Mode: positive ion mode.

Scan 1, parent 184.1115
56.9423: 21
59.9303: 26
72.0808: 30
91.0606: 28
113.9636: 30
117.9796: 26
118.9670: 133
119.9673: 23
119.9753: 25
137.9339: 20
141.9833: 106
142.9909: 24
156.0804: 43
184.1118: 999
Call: Tentative composition C13H14N+. May be an in-source fragment. RT 6.5 min.

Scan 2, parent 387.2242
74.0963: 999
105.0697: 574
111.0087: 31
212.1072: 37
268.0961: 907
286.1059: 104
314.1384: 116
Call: By mass alone: 105.0697 C8H9+, 74.0963 C4H12N+. RT 6.5 min.

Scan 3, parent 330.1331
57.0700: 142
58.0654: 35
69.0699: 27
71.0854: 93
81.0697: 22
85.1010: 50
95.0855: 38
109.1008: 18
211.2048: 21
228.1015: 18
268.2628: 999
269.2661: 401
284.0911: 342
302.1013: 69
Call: Mass differences fit C2H6O to 284.0911. By mass alone: 71.0854 C5H11+, 57.0700 C4H9+. RT 6.5 min.

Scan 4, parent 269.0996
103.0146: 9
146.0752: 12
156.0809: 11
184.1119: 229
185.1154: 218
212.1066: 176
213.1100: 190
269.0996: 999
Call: Ion formula C16H14NO3+; adduct and structure open. The selected precursor is its M+1 isotope peak. RT 6.5 min.

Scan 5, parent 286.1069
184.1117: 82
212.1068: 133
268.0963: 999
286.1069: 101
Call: Likely Coumarin 343, O=C(O)c1cc2cc3c4c(c2oc1=O)CCCN4CCC3 (C16H15NO4, [M+H]+). Class: Coumarins and derivatives. (p = 0.81). RT 6.5 min.
Candidates for C16H15NO4 [M+H]+, with the chance of each: 0.81 Coumarin 343, O=C(O)c1cc2cc3c4c(c2oc1=O)CCCN4CCC3 | 0.19 none of these
Annotated peaks: 184.1117: C13H14N+ | 212.1068: C14H14NO+ loss of C2H2O3 | 268.0963: C16H14NO3+ loss of H2O | 286.1069: C16H16NO4+ precursor

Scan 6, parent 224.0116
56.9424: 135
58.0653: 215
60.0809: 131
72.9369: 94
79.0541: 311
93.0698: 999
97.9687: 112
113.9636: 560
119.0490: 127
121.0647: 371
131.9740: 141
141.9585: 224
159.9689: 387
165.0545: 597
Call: Unassigned. RT 6.7 min.

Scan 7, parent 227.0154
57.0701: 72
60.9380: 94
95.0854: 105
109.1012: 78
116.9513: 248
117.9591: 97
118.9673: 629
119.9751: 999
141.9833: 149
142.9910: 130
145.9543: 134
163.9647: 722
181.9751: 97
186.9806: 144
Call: Likely inorganic or metal-containing ion. (p = 0.80). RT 6.8 min.

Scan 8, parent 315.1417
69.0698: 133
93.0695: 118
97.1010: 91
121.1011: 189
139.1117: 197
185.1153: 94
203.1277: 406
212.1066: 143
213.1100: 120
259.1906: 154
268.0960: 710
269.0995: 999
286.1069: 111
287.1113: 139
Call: Ion formula C18H20NO4+; adduct and structure open. The selected precursor is its M+1 isotope peak. RT 6.9 min.

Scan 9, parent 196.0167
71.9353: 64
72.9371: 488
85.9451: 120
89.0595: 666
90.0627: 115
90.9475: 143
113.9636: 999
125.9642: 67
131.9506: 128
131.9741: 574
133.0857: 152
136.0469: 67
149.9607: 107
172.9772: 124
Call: Likely inorganic or metal-containing ion. (p = 0.80). RT 7.1 min.

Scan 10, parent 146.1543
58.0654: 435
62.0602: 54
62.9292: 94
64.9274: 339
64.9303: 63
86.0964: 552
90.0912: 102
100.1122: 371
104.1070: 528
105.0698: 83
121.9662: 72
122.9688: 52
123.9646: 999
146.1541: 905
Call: C8H20NO+; most likely C8H19NO as [M+H]+. No structure assigned. Class: Organonitrogen compounds. (p = 0.86). RT 7.8 min.
Candidates for C8H19NO [M+H]+, with the chance of each: 0.16 CCCC[N+](C)([O-])CCC (in silico) | 0.07 N-ethyl-N-propylpropan-1-amine oxide, CCC[N+]([O-])(CC)CCC | 0.77 none of these
Annotated peaks: 58.0654: C3H8N+ loss of C5H12O | 62.0602: C2H8NO+ loss of C6H12 | 86.0964: C5H12N+ loss of C3H8O | 90.0912: C4H12NO+ loss of C4H8 | 100.1122: C6H14N+ loss of C2H6O | 104.1070: C5H14NO+ loss of C3H6 | 146.1541: C8H20NO+ precursor

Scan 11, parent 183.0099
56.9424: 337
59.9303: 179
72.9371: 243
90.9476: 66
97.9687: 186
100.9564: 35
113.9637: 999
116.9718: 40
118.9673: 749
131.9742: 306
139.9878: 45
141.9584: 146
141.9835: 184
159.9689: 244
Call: Likely inorganic or metal-containing ion. (p = 0.80). RT 8.5 min.

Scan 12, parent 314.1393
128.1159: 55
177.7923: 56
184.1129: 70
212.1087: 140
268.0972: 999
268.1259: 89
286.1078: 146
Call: Mass differences fit C2H4 to 286.1078, C2H6O to 268.0972. RT 9.3 min.

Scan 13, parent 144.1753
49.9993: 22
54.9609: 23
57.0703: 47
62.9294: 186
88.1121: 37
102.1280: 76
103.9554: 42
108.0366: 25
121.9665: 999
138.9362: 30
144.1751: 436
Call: Tentative composition C9H22N+. Much of the strong signal is not assigned to this ion. RT 9.5 min.

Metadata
Mass spectrometer: Q Exactive
Run type: pooled QC
Study: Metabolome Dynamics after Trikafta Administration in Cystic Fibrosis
